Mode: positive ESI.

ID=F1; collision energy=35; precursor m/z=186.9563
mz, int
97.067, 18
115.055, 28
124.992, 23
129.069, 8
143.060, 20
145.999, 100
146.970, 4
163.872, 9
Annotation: Reads as inorganic or metal-containing ion. This scan alone may not settle the call. tR 230 s.

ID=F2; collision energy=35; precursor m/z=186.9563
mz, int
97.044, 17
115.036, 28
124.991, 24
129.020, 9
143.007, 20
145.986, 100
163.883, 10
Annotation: Reads as inorganic or metal-containing ion. This scan alone may not settle the call. tR 223 s.

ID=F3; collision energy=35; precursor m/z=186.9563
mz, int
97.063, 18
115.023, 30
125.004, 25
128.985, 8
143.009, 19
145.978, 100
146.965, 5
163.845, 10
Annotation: Reads as inorganic or metal-containing ion. This scan alone may not settle the call. tR 228 s.

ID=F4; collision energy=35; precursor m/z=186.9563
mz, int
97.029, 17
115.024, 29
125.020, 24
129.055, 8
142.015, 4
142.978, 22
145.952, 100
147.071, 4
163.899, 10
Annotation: Reads as inorganic or metal-containing ion. tR 232 s.

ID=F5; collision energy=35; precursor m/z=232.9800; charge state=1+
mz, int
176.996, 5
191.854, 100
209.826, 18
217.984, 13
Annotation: Reads as inorganic or metal-containing ion. tR 220 s.

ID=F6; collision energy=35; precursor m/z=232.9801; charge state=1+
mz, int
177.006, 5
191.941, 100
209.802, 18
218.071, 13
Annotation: Reads as inorganic or metal-containing ion. tR 228 s.

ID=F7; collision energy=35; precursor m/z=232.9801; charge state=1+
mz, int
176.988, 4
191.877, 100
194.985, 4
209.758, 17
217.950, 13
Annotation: Reads as inorganic or metal-containing ion. tR 225 s.

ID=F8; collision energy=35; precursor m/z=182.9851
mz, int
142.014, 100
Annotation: Reads as inorganic or metal-containing ion. This scan alone may not settle the call. tR 222 s.

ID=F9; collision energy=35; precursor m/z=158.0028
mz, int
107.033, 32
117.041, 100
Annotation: Reads as inorganic or metal-containing ion. This scan alone may not settle the call. tR 221 s.

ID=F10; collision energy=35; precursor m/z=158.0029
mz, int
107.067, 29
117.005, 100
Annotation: Reads as inorganic or metal-containing ion. This scan alone may not settle the call. tR 224 s.

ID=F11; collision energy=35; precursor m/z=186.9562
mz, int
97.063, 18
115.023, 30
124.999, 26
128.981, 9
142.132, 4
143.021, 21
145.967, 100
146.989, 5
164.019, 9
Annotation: Reads as inorganic or metal-containing ion. This scan alone may not settle the call. tR 220 s.

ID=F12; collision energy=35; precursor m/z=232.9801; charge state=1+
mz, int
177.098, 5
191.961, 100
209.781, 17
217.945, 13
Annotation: Reads as inorganic or metal-containing ion. tR 230 s.

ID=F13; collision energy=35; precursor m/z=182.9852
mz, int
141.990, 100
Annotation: Reads as inorganic or metal-containing ion. This scan alone may not settle the call. tR 226 s.

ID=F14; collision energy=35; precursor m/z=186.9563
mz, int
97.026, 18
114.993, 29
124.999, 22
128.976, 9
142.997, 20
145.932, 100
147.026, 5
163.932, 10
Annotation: Reads as inorganic or metal-containing ion. This scan alone may not settle the call. tR 225 s.

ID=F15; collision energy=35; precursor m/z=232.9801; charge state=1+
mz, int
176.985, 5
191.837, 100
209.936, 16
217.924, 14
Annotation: Reads as inorganic or metal-containing ion. tR 223 s.

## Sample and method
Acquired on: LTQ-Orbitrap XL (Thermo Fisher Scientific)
Sample: a blank or control run
Data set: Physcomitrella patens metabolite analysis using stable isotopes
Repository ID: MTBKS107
